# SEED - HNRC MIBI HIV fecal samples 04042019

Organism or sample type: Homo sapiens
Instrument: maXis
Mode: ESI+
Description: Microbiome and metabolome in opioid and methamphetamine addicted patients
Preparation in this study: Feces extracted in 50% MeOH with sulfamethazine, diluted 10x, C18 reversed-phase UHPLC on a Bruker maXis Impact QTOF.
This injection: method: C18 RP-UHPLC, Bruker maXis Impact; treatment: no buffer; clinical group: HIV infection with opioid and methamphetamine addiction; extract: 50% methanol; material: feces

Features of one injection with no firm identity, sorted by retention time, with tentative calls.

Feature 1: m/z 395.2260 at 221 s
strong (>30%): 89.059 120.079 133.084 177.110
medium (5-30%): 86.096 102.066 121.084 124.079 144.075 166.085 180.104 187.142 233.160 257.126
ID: Small ions: 144.075 C5H10N3O2+, 89.059 C4H9O2+, 86.096 C5H12N+. Possible markers: 89.059 (polyethylene glycol unit), 86.096 (leucine or isoleucine immonium).

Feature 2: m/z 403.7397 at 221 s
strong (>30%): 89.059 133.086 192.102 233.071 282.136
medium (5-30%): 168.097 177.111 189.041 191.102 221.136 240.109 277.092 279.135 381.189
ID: Small ions: 89.059 C4H9O2+. Possible markers: 89.059 (polyethylene glycol unit).

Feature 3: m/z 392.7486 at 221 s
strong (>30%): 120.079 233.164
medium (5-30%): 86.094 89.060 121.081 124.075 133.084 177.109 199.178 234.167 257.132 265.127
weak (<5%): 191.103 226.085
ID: Small ions: 124.075 C7H10NO+, 120.079 C8H10N+, 89.060 C4H9O2+. Possible markers: 120.079 (phenylalanine immonium), 89.060 (polyethylene glycol unit).

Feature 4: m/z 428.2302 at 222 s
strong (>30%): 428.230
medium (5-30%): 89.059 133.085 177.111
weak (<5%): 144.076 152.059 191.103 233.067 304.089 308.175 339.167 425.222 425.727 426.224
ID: Small ions: 133.085 C6H13O3+, 89.059 C4H9O2+. Possible markers: 133.085 (polyethylene glycol unit), 89.059 (polyethylene glycol unit).

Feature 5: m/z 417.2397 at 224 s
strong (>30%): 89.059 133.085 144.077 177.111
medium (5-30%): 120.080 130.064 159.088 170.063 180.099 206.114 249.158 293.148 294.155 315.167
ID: Small ions: 130.064 C9H8N+, 120.080 C8H10N+, 89.059 C4H9O2+. Possible markers: 130.064 (indole methylene), 120.080 (phenylalanine immonium), 89.059 (polyethylene glycol unit).

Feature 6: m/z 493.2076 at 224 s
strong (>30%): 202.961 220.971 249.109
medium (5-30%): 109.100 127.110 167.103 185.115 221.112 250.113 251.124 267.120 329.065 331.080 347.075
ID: Ion formula probably C20H38NaO10S+.
Assigned peaks: 109.100: C8H13+; 127.110: C8H15O+; 167.103: C8H16NaO2+; 185.115: C10H17O3+; 202.961: C4H4NaO6S+; 220.971: C4H6NaO7S+; 221.112: C11H18NaO3+; 249.109: C14H17O4+; 267.120: C14H19O5+; 331.080: C12H20NaO7S+; 347.075: C12H20NaO8S+

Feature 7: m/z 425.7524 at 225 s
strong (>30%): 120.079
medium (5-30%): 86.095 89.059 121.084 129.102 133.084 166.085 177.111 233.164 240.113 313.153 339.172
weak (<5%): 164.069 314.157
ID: Small ions: 120.079 C8H10N+, 89.059 C4H9O2+, 86.095 C5H12N+. Possible markers: 120.079 (phenylalanine immonium), 86.095 (leucine or isoleucine immonium).

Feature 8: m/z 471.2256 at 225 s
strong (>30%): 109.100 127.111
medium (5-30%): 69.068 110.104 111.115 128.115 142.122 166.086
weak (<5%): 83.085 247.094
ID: Ion formula probably C20H39O10S+. Another ion of the same compound would help confirm this.
Assigned peaks: 69.068: C5H9+; 109.100: C8H13+; 111.115: C8H15+; 127.111: C8H15O+

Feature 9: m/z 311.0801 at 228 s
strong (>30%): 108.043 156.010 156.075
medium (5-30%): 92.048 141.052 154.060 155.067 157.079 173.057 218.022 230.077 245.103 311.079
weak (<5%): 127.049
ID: Likely Sulfadimethoxine, COc1cc(NS(=O)(=O)c2ccc(N)cc2)nc(OC)n1 (C12H14N4O4S, [M+H]+). Class: Benzene and substituted derivatives.
Ranked candidates for C12H14N4O4S [M+H]+: 0.79 Sulfadimethoxine, COc1cc(NS(=O)(=O)c2ccc(N)cc2)nc(OC)n1; 0.09 sulphamoprine, COc1cc(OC)nc(NS(=O)(=O)c2ccc(N)cc2)n1; 0.05 Sulfadoxine, COc1ncnc(NS(=O)(=O)c2ccc(N)cc2)c1OC; 0.07 other
Assigned peaks: 92.048: C6H6N+ (piece *c1ccc(N)cc1); 108.043: C6H6NO+; 127.049: C5H7N2O2+; 154.060: C6H8N3O2+ (piece *Nc1cc(OC)nc(OC)n1); 156.010: C6H6NO2S+ (piece *S(=O)(=O)c1ccc(N)cc1); 156.075: C6H10N3O2+ (piece *Nc1cc(OC)nc(OC)n1); 218.022: C6H8N3O4S+ (piece *S(=O)(=O)Nc1cc(OC)nc(OC)n1); 311.079: C12H15N4O4S+ (precursor)

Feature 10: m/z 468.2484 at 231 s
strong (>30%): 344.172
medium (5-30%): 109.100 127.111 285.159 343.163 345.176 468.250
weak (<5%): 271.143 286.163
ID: Ion formula probably C26H34N3O5+. Possibly formed in the source.
Assigned peaks: 109.100: C8H13+; 127.111: C8H15O+; 271.143: C16H19N2O2+; 285.159: C17H21N2O2+; 343.163: C19H23N2O4+; 468.250: C26H34N3O5+ (precursor)

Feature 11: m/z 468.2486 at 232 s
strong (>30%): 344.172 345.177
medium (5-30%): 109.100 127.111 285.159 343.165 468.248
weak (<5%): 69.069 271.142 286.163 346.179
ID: Ion formula probably C26H34N3O5+. Possibly formed in the source.
Assigned peaks: 109.100: C8H13+; 127.111: C8H15O+; 271.142: C16H19N2O2+; 343.165: C24H23O2+; 344.172: C24H24O2+•; 468.248: C26H34N3O5+ (precursor)

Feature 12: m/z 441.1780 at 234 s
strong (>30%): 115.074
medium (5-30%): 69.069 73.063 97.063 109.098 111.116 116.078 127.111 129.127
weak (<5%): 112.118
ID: Small ions: 127.111 C8H15O+, 111.116 C8H15+, 69.069 C5H9+.

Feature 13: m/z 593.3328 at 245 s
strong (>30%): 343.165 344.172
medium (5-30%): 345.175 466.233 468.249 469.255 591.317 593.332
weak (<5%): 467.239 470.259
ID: Likely formula C33H44N4O6 ([M+H]+, ion C33H45N4O6+). Class: Tetrapyrroles and derivatives.
Ranked candidates for C33H44N4O6 [M+H]+: 0.12 CCC1=C(C)C(=O)NC1CC1=NC(=Cc2[nH]c(CC3NC(=O)C(CC)C3C)c(C)c2CCC(=O)O)C(CCC(=O)O)=C1C (in silico); 0.04 CCC=C(C)C(Cc1[nH]c(C=C2N=C(CC3NC(=O)C(C)=C3CC)C(C)=C2CCC(=O)O)c(CCC(=O)O)c1C)NC=O; 0.84 other
Assigned peaks: 344.172: C22H22N3O+; 466.233: C31H32NO3+; 467.239: C28H35O6+; 468.249: C31H34NO3+; 469.255: C28H37O6+; 593.332: C33H45N4O6+ (precursor)

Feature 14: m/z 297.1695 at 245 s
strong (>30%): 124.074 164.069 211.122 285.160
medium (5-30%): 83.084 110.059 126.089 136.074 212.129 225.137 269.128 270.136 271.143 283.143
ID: Small ions: 110.059 C6H8NO+, 83.084 C6H11+.

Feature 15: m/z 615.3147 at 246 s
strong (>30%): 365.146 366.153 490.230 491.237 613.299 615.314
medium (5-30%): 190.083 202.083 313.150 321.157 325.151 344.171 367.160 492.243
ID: [M+Na]+ of C33H44N4O6; best candidate, uncertain: Urobilinogen, CCC1=C(C)C(Cc2[nH]c(Cc3[nH]c(CC4NC(=O)C(C)=C4CC)c(C)c3CCC(=O)O)c(CCC(=O)O)c2C)NC1=O.
Ranked candidates for C33H44N4O6 [M+Na]+: 0.62 Urobilinogen, CCC1=C(C)C(Cc2[nH]c(Cc3[nH]c(CC4NC(=O)C(C)=C4CC)c(C)c3CCC(=O)O)c(CCC(=O)O)c2C)NC1=O; 0.05 CCC1=C(C)C(Cc2[nH]c(Cc3[nH]c(CC4NC(=O)C(CC)=C4C)c(C)c3CCC(=O)O)c(CCC(=O)O)c2C)NC1=O; 0.33 other
Assigned peaks: 190.083: C9H13NNaO2+; 202.083: C10H13NNaO2+; 366.153: C22H21N3NaO+; 615.314: C33H44N4NaO6+ (precursor)

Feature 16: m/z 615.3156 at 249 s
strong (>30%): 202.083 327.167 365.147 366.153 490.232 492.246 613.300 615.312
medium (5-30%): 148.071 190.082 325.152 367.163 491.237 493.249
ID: [M+Na]+ of C33H44N4O6; best candidate, uncertain: Urobilinogen, CCC1=C(C)C(Cc2[nH]c(Cc3[nH]c(CC4NC(=O)C(C)=C4CC)c(C)c3CCC(=O)O)c(CCC(=O)O)c2C)NC1=O.
Ranked candidates for C33H44N4O6 [M+Na]+: 0.60 Urobilinogen, CCC1=C(C)C(Cc2[nH]c(Cc3[nH]c(CC4NC(=O)C(C)=C4CC)c(C)c3CCC(=O)O)c(CCC(=O)O)c2C)NC1=O; 0.05 CCC1=C(C)C(Cc2[nH]c(Cc3[nH]c(CC4NC(=O)C(CC)=C4C)c(C)c3CCC(=O)O)c(CCC(=O)O)c2C)NC1=O; 0.35 other
Assigned peaks: 190.082: C9H13NNaO2+; 366.153: C22H21N3NaO+; 615.312: C33H44N4NaO6+ (precursor)

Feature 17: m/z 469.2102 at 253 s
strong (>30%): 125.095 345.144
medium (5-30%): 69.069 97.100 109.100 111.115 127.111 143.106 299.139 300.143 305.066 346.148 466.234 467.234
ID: Small ions: 143.106 C8H15O2+, 109.100 C8H13+, 97.100 C7H13+, 69.069 C5H9+.

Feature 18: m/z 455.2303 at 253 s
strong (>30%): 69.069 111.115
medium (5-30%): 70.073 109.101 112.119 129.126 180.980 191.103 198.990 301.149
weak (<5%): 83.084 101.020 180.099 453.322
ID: Ion formula probably C20H39O9S+. Another ion of the same compound would help confirm this.
Assigned peaks: 69.069: C5H9+; 109.101: C8H13+; 111.115: C8H15+; 129.126: C8H17O+

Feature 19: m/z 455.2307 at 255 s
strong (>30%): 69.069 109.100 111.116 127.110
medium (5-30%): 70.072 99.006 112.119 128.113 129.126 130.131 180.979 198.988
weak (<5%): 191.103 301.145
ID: Ion formula probably C20H39O9S+. Another ion of the same compound would help confirm this.
Assigned peaks: 69.069: C5H9+; 99.006: C4H3O3+; 109.100: C8H13+; 111.116: C8H15+; 127.110: C8H15O+; 129.126: C8H17O+; 180.979: C4H5O6S+; 198.988: C4H7O7S+; 301.145: C11H25O9+

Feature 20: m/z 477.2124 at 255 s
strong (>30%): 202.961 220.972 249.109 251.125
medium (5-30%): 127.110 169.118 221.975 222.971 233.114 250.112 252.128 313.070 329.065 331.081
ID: Likely formula C20H38O9S ([M+Na]+, ion C20H38NaO9S+). A better scan would help confirm this.
Assigned peaks: 127.110: C8H15O+; 169.118: C8H18NaO2+; 202.961: C4H4NaO6S+; 220.972: C4H6NaO7S+

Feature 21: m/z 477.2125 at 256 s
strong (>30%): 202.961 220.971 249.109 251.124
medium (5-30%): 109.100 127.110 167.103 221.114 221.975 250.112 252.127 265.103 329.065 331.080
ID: Likely formula C20H38O9S ([M+Na]+, ion C20H38NaO9S+). A better scan would help confirm this.
Assigned peaks: 109.100: C8H13+; 127.110: C8H15O+; 167.103: C8H16NaO2+; 202.961: C4H4NaO6S+; 220.971: C4H6NaO7S+; 221.114: C11H18NaO3+; 251.124: C12H20NaO4+; 331.080: C12H20NaO7S+

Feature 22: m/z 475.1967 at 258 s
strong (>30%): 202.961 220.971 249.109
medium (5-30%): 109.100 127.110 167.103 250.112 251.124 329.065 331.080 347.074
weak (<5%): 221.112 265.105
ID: Ion formula probably C20H36NaO9S+.
Assigned peaks: 109.100: C8H13+; 127.110: C8H15O+; 167.103: C8H16NaO2+; 202.961: C4H4NaO6S+; 220.971: C4H6NaO7S+; 221.112: C11H18NaO3+; 329.065: C12H18NaO7S+; 331.080: C12H20NaO7S+; 347.074: C12H20NaO8S+

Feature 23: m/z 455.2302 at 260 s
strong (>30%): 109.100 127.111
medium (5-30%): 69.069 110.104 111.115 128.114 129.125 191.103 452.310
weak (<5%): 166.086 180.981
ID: Ion formula probably C20H39O9S+. Another ion of the same compound would help confirm this.
Assigned peaks: 69.069: C5H9+; 109.100: C8H13+; 111.115: C8H15+; 127.111: C8H15O+

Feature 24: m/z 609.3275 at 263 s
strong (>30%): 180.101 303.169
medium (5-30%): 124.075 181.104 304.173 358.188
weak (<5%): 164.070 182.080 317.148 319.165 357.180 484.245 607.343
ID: Likely formula C33H44N4O7 ([M+H]+, ion C33H45N4O7+). Class: Tetrapyrroles and derivatives.
Ranked candidates for C33H44N4O7 [M+H]+: 0.30 CCC1=C(C)C(Cc2[nH]c(Cc3[nH]c(CC4NC(=O)C(C)=C4CCO)c(C)c3CCC(=O)O)c(CCC(=O)O)c2C)NC1=O; 0.04 CC=C1C(=O)NC(Cc2[nH]c(Cc3[nH]c(=CC4NC(=O)C(C)C4CC)c(=CO)c3CCC(=O)O)c(CCC(=O)O)c2C)C1C; 0.04 CCC1C(=O)NC(Cc2[nH]c(Cc3[nH]c(C=C4NC(=O)C(C)C4CC)c(C)c3CCC(=O)O)c(CCC(=O)O)c2C)C1=CO; 0.62 other
Assigned peaks: 124.075: C7H10NO+; 180.101: C10H14NO2+; 182.080: C9H12NO3+; 303.169: C17H23N2O3+; 317.148: C17H21N2O4+; 358.188: C23H24N3O+; 484.245: C31H34NO4+

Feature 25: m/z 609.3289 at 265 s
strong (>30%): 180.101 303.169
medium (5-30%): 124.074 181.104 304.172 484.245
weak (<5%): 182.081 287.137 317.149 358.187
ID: Likely formula C33H44N4O7 ([M+H]+, ion C33H45N4O7+). Class: Tetrapyrroles and derivatives.
Ranked candidates for C33H44N4O7 [M+H]+: 0.30 CCC1=C(C)C(Cc2[nH]c(Cc3[nH]c(CC4NC(=O)C(C)=C4CCO)c(C)c3CCC(=O)O)c(CCC(=O)O)c2C)NC1=O; 0.04 CC=C1C(=O)NC(Cc2[nH]c(Cc3[nH]c(=CC4NC(=O)C(C)C4CC)c(=CO)c3CCC(=O)O)c(CCC(=O)O)c2C)C1C; 0.04 CCC1C(=O)NC(Cc2[nH]c(Cc3[nH]c(C=C4NC(=O)C(C)C4CC)c(C)c3CCC(=O)O)c(CCC(=O)O)c2C)C1=CO; 0.62 other
Assigned peaks: 124.074: C7H10NO+; 180.101: C10H14NO2+; 303.169: C17H23N2O3+; 484.245: C31H34NO4+

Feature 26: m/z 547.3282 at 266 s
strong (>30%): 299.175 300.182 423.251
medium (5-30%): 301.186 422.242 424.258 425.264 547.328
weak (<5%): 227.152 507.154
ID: Likely formula C32H42N4O4 ([M+H]+, ion C32H43N4O4+).
Assigned peaks: 299.175: C18H23N2O2+; 300.182: C18H24N2O2+•; 423.251: C27H35O4+; 547.328: C32H43N4O4+ (precursor)

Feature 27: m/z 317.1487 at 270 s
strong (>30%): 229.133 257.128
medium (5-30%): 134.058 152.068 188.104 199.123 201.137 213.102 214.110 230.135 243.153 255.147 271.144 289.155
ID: Ion formula probably C17H21N2O4+. The call may need more than this one scan.
Assigned peaks: 188.104: C12H14NO+; 201.137: C13H17N2+; 229.133: C14H17N2O+; 255.147: C16H19N2O+

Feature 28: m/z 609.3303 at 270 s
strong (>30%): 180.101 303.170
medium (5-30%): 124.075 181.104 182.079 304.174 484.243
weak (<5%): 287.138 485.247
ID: Likely formula C33H44N4O7 ([M+H]+, ion C33H45N4O7+). Class: Tetrapyrroles and derivatives.
Ranked candidates for C33H44N4O7 [M+H]+: 0.30 CCC1=C(C)C(Cc2[nH]c(Cc3[nH]c(CC4NC(=O)C(C)=C4CCO)c(C)c3CCC(=O)O)c(CCC(=O)O)c2C)NC1=O; 0.04 CC=C1C(=O)NC(Cc2[nH]c(Cc3[nH]c(=CC4NC(=O)C(C)C4CC)c(=CO)c3CCC(=O)O)c(CCC(=O)O)c2C)C1C; 0.04 CCC1C(=O)NC(Cc2[nH]c(Cc3[nH]c(C=C4NC(=O)C(C)C4CC)c(C)c3CCC(=O)O)c(CCC(=O)O)c2C)C1=CO; 0.62 other
Assigned peaks: 124.075: C7H10NO+; 180.101: C10H14NO2+; 182.079: C9H12NO3+

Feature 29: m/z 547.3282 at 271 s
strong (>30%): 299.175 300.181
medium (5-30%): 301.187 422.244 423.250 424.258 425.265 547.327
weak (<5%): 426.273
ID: Likely formula C32H42N4O4 ([M+H]+, ion C32H43N4O4+).
